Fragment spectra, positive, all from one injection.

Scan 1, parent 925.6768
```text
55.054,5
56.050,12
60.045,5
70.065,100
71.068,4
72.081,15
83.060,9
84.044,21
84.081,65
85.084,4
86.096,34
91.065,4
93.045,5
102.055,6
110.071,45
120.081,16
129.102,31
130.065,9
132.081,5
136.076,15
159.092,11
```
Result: Fragments with one fitting formula: 136.076 C8H10NO+, 129.102 C6H13N2O+, 120.081 C8H10N+, 110.071 C5H8N3+, 86.096 C5H12N+, 84.081 C5H10N+, 84.044 C4H6NO+, 70.065 C4H8N+. Possible markers: 120.081 (phenylalanine immonium), 110.071 (histidine immonium), 86.096 (leucine or isoleucine immonium). Retention time: 4.8 min.

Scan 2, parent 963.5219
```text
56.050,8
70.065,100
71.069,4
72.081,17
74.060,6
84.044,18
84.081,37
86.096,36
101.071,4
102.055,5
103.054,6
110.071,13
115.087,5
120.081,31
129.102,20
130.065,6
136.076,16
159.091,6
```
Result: Fragments with one fitting formula: 136.076 C8H10NO+, 129.102 C6H13N2O+, 120.081 C8H10N+, 86.096 C5H12N+, 84.081 C5H10N+, 84.044 C4H6NO+, 72.081 C4H10N+, 70.065 C4H8N+. Possible markers: 136.076 (tyrosine immonium), 120.081 (phenylalanine immonium), 86.096 (leucine or isoleucine immonium). Retention time: 4.8 min.

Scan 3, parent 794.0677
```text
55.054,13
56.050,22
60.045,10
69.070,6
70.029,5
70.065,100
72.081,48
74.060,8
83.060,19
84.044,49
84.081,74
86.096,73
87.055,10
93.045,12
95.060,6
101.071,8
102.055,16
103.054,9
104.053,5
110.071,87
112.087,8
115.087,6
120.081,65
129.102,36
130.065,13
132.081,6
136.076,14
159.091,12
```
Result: Fragments with one fitting formula: 129.102 C6H13N2O+, 120.081 C8H10N+, 110.071 C5H8N3+, 86.096 C5H12N+, 84.081 C5H10N+, 84.044 C4H6NO+, 72.081 C4H10N+, 70.065 C4H8N+. Possible markers: 120.081 (phenylalanine immonium), 110.071 (histidine immonium), 86.096 (leucine or isoleucine immonium). Retention time: 4.8 min.

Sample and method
Species: Mus musculus
Instrument: Q Exactive
Sample: genotype: Baat knockout; extract: 70% methanol; material: liver
Project: BAAT knockout mouse metabolome
Tags: Mouse, bile acid, BAAT
Repository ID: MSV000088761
